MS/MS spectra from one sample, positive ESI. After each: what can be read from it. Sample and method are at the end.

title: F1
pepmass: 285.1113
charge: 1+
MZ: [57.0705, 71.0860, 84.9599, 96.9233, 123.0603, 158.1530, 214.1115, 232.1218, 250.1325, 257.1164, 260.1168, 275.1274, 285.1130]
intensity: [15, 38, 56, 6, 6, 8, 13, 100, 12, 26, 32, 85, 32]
Likely calcium adduct ion: CaC11H21N2O4+. It comes off at 273 s.

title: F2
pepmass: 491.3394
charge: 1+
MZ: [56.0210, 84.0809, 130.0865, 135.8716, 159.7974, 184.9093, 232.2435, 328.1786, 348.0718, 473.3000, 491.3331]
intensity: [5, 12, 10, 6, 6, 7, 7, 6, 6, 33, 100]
Low-mass fragments fit 130.0865 C6H12NO2+, 84.0809 C5H10N+. Possible markers: 84.0809 (lysine or pipecolate immonium). It comes off at 278 s.

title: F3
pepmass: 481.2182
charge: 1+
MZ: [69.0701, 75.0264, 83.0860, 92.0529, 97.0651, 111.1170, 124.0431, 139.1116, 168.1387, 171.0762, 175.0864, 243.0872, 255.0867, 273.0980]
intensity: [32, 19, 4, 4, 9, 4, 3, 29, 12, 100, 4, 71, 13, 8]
Low-mass fragments fit 171.0762 C7H11N2O3+, 168.1387 C10H18NO+, 139.1116 C9H15O+, 97.0651 C6H9O+, 69.0701 C5H9+. Formula candidates: C24H37N2O4S2+ 0.11. It comes off at 281 s.

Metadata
Species: Rattus
Acquired on: Q Exactive
Preparation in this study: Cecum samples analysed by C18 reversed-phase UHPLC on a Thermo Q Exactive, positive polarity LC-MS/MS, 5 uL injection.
Material: cecum
Method: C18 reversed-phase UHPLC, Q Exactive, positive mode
Title: SEED - Rat Cecum
Repository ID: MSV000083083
